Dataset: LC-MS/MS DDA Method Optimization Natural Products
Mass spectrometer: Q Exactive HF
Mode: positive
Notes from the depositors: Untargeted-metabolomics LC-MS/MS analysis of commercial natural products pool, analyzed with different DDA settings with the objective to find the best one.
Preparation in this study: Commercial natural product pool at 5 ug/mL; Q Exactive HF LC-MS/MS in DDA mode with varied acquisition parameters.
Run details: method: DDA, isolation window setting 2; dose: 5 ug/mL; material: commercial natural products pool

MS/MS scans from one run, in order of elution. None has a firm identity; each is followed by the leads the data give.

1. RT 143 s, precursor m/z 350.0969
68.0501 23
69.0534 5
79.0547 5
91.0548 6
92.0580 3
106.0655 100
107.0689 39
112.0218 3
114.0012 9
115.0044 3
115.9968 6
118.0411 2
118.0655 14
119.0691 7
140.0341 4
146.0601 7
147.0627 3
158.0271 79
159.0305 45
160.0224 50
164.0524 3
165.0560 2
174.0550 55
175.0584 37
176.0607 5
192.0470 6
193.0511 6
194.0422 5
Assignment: Ion C16H17FN3O3S+, likely [M+H]+ of C16H16FN3O3S; structure open.
Annotated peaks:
- 68.0501 = C4H6N+
- 115.9968 = C4H3FNS+
- 140.0341 = C6H6NO3+
- 146.0601 = C9H8NO+
- 158.0271 = C6H8NO2S+
- 174.0550 = C10H8NO2+

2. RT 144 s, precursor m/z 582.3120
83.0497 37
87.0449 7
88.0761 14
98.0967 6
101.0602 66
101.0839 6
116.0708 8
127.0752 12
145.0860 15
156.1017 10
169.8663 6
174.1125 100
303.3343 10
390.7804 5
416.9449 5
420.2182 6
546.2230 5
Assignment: Ion C26H48NO13+, likely [M+H]+ of C26H47NO13; structure open.
Annotated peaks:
- 83.0497 = C5H7O+
- 87.0449 = C4H7O2+
- 88.0761 = C4H10NO+
- 98.0967 = C6H12N+
- 101.0602 = C5H9O2+
- 116.0708 = C5H10NO2+
- 127.0752 = C7H11O2+
- 145.0860 = C7H13O3+
- 156.1017 = C8H14NO2+
- 174.1125 = C8H16NO3+

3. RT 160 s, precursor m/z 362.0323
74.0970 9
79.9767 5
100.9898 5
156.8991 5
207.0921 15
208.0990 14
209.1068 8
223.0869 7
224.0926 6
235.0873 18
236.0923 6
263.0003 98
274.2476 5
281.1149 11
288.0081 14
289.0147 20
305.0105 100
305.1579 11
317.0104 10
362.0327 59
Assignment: Low-mass fragments fit 74.0970 C4H12N+.

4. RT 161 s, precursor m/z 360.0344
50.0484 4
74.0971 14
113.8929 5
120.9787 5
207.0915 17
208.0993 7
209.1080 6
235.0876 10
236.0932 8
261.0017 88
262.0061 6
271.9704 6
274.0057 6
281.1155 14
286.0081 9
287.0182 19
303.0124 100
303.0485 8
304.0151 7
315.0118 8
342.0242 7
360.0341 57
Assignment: Ion C16H15BrN3O2+, likely [M+H]+ of C16H14BrN3O2; structure open.
Annotated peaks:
- 207.0915 = C14H11N2+
- 209.1080 = C14H13N2+
- 235.0876 = C15H11N2O+
- 261.0017 = C12H10BrN2+ (C4H5NO2 lost)
- 271.9704 = C13H7BrNO+ (C3H8N2O lost)
- 281.1155 = C16H15N3O2+•
- 287.0182 = C14H12BrN2+ (C2H3NO2 lost)
- 303.0124 = C14H12BrN2O+ (C2H3NO lost)
- 342.0242 = C16H13BrN3O+ (H2O lost)
- 360.0341 = precursor

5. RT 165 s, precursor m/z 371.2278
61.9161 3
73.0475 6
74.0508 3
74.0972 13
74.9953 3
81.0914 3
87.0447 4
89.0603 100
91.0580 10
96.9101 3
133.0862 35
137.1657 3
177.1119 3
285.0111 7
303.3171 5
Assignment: [M+H]+ of C16H34O9, probably Octaethylene glycol, OCCOCCOCCOCCOCCOCCOCCOCCO.
Annotated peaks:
- 87.0447 = C4H7O2+
- 89.0603 = C4H9O2+ (piece *CCOCCO)
- 133.0862 = C6H13O3+ (piece *CCOCCOCCO)
Candidates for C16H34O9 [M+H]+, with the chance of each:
- Octaethylene glycol, OCCOCCOCCOCCOCCOCCOCCOCCO: 0.75
- something else: 0.25

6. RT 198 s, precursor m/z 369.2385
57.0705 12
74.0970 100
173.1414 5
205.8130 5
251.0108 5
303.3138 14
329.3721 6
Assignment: Ion formula probably C19H33N2O5+. This scan alone may not settle the call.
Annotated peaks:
- 57.0705 = C4H9+
- 74.0970 = C4H12N+
Candidates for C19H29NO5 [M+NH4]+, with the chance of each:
- dipivefrin, CNCC(O)c1ccc(OC(=O)C(C)(C)C)c(OC(=O)C(C)(C)C)c1: 0.25
- something else: 0.75

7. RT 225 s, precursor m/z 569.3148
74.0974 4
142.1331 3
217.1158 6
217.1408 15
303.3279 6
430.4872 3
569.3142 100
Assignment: Composition C24H50NaO13+; not identified further. This ion alone may not settle the call.

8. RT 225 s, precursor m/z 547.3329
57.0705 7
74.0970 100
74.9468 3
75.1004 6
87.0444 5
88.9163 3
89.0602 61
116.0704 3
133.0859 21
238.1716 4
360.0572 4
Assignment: Ion formula probably C24H51O13+. Some main peaks are unassigned, so the spectrum may be mixed.

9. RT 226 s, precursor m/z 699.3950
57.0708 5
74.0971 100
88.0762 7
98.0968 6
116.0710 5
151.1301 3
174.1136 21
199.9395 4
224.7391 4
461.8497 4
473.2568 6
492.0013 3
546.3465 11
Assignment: Low-mass fragments fit 116.0710 C5H10NO2+, 98.0968 C6H12N+, 88.0762 C4H10NO+.

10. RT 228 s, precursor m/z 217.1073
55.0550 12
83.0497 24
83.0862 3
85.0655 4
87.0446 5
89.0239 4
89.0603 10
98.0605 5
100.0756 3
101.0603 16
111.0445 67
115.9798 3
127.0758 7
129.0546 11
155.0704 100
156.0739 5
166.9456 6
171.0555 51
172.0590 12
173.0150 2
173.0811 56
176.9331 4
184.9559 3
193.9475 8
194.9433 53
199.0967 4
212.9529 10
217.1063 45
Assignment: Tentatively Lactone G (AA-DEG), O=C1CCCCC(=O)OCCOCCO1 (C10H16O5, [M+H]+).
Annotated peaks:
- 55.0550 = C4H7+
- 83.0497 = C5H7O+
- 87.0446 = C4H7O2+
- 89.0603 = C4H9O2+
- 101.0603 = C5H9O2+
- 111.0445 = C6H7O2+
- 127.0758 = C7H11O2+ (C3H6O3 lost)
- 129.0546 = C6H9O3+ (C4H8O2 lost)
- 155.0704 = C8H11O3+ (C2H6O2 lost)
- 173.0811 = C8H13O4+ (C2H4O lost)
- 217.1063 = precursor
Candidates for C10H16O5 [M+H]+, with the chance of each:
- Lactone G (AA-DEG), O=C1CCCCC(=O)OCCOCCO1: 0.60
- something else: 0.40

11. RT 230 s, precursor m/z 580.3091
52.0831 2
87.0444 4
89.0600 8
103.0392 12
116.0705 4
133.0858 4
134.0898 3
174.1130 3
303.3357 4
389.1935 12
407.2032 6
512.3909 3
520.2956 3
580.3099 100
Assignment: Low-mass fragments fit 174.1130 C8H16NO3+, 133.0858 C6H13O3+, 116.0705 C5H10NO2+, 103.0392 C4H7O3+, 89.0600 C4H9O2+, 87.0444 C4H7O2+.

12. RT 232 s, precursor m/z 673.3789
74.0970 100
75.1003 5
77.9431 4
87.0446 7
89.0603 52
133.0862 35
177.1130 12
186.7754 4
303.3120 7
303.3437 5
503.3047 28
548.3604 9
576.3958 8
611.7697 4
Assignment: Low-mass fragments fit 133.0862 C6H13O3+, 89.0603 C4H9O2+, 87.0446 C4H7O2+.

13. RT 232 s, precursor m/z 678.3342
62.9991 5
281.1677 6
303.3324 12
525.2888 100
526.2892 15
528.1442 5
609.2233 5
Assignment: Formula candidates: C42H49NO5P+ (70% of fragment height).

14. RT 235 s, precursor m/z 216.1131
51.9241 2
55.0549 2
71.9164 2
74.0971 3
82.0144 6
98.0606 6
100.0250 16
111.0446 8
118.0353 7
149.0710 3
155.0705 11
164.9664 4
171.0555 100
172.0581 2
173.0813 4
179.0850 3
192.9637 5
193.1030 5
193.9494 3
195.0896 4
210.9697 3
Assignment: Ion formula probably C12H14N3O+.
Annotated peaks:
- 98.0606 = C5H8NO+
- 171.0555 = C10H7N2O+ (C2H7N lost)

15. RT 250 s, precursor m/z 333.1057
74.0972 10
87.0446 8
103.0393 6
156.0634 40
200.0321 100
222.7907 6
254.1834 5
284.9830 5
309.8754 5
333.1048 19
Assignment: Ion C14H18N2NaO6+, likely [M+Na]+ of C14H18N2O6; structure open.
Annotated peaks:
- 74.0972 = C4H12N+
- 87.0446 = C4H7O2+
- 103.0393 = C4H7O3+
- 156.0634 = C5H11NNaO3+
- 200.0321 = C9H7NNaO3+
- 333.1048 = precursor

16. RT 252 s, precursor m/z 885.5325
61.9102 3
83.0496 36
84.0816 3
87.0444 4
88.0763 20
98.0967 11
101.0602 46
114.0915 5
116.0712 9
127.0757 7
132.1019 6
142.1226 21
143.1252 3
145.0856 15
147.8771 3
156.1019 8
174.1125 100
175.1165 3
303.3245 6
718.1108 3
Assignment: Tentatively spiramycin II, COC1C(OC(C)=O)CC(=O)OC(C)CC=CC=CC(OC2CCC(N(C)C)C(C)O2)C(C)CC(CC=O)C1OC1OC(C)C(OC2CC(C)(O)C(O)C(C)O2)C(N(C)C)C1O (C45H76N2O15, [M+H]+). Likely class: Organooxygen compounds.
Annotated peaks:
- 83.0496 = C5H7O+
- 88.0763 = C4H10NO+
- 98.0967 = C6H12N+
- 101.0602 = C5H9O2+
- 114.0915 = C6H12NO+
- 116.0712 = C5H10NO2+
- 127.0757 = C7H11O2+
- 132.1019 = C6H14NO2+
- 142.1226 = C8H16NO+
- 145.0856 = C7H13O3+
- 156.1019 = C8H14NO2+
- 174.1125 = C8H16NO3+
Candidates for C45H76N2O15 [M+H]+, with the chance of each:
- spiramycin II, COC1C(OC(C)=O)CC(=O)OC(C)CC=CC=CC(OC2CCC(N(C)C)C(C)O2)C(C)CC(CC=O)C1OC1OC(C)C(OC2CC(C)(O)C(O)C(C)O2)C(N(C)C)C1O: 0.50
- COC1C(O)CC(=O)OC(C)CC=CC=CC(OC2CCC(N(C)C)C(C)O2)C(C)CC(CC=O)C1OC1OC(C)C(OC2CC(C)(O)C(O)C(C)O2)C(N(C)C)C1OC(C)=O: 0.08
- something else: 0.42

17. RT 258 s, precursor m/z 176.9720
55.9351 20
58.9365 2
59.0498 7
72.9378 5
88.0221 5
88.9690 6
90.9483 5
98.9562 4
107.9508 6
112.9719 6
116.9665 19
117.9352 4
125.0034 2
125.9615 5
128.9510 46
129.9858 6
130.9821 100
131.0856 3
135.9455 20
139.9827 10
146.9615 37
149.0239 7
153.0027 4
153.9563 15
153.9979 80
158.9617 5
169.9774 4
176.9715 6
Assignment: Likely inorganic or metal-containing ion.

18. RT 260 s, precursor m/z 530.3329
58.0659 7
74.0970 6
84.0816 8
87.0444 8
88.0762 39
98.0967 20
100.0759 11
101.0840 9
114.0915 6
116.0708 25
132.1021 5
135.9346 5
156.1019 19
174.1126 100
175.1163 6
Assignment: Ion formula probably C27H48NO9+. Likely class: Organooxygen compounds.
Annotated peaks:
- 58.0659 = C3H8N+
- 74.0970 = C4H12N+
- 84.0816 = C5H10N+
- 87.0444 = C4H7O2+
- 88.0762 = C4H10NO+
- 98.0967 = C6H12N+
- 100.0759 = C5H10NO+
- 114.0915 = C6H12NO+
- 116.0708 = C5H10NO2+
- 132.1021 = C6H14NO2+
- 156.1019 = C8H14NO2+
- 174.1126 = C8H16NO3+

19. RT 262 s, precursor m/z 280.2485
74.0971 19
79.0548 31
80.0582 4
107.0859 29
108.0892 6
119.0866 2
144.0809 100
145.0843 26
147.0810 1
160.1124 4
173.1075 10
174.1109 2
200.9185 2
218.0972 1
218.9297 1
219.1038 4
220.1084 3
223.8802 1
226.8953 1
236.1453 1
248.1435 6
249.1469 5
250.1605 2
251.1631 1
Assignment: Low-mass fragments fit 79.0548 C6H7+.
